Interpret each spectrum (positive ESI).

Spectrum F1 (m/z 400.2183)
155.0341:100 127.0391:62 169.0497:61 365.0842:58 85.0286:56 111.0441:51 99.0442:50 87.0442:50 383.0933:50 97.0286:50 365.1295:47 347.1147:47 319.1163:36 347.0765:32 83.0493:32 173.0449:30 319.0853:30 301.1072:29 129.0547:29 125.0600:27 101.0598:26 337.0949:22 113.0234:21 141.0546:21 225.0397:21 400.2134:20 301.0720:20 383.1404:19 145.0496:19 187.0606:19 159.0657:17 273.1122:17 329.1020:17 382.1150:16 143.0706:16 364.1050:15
Low-mass fragments fit 169.0497 C8H9O4+, 155.0341 C7H7O4+, 127.0391 C6H7O3+, 111.0441 C6H7O2+, 99.0442 C5H7O2+, 97.0286 C5H5O2+, 87.0442 C4H7O2+, 85.0286 C4H5O2+. tR 1.2 min.

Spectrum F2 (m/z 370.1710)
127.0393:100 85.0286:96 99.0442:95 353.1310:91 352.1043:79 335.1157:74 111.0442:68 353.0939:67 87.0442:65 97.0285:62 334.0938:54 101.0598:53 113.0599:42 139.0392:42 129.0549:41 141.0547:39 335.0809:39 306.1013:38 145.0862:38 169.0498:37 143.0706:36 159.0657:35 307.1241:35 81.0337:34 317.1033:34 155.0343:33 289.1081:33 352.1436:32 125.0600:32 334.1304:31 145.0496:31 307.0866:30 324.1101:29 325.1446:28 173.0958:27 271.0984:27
Fragment formulas: 127.0393 C6H7O3+, 85.0286 C4H5O2+. Best ion formula, uncertain: C14H28NO10+. (p = 0.56). tR 1.3 min.

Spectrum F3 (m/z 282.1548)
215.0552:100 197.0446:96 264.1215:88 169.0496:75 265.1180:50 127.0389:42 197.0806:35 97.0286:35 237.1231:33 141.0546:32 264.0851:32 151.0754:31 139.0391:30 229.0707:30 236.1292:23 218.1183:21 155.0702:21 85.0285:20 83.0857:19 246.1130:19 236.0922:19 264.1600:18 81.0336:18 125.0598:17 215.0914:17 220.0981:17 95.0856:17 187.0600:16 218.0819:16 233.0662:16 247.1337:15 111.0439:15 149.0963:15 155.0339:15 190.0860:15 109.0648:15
Main product ions: 197.0806 C10H13O4+, 169.0496 C8H9O4+, 127.0389 C6H7O3+, 97.0286 C5H5O2+. Best ion formula, uncertain: C11H24NO7+. (p = 0.76). tR 1.4 min.

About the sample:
Source given for the study: environmental samples
Mass spectrometer: Q Exactive
Study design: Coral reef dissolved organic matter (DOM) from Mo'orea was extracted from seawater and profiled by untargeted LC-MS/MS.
Material: seawater DOM (PPL extract)
Method: Q Exactive LC-MS/MS, PPL extract
Setting: coral reef, Mo'orea
Project: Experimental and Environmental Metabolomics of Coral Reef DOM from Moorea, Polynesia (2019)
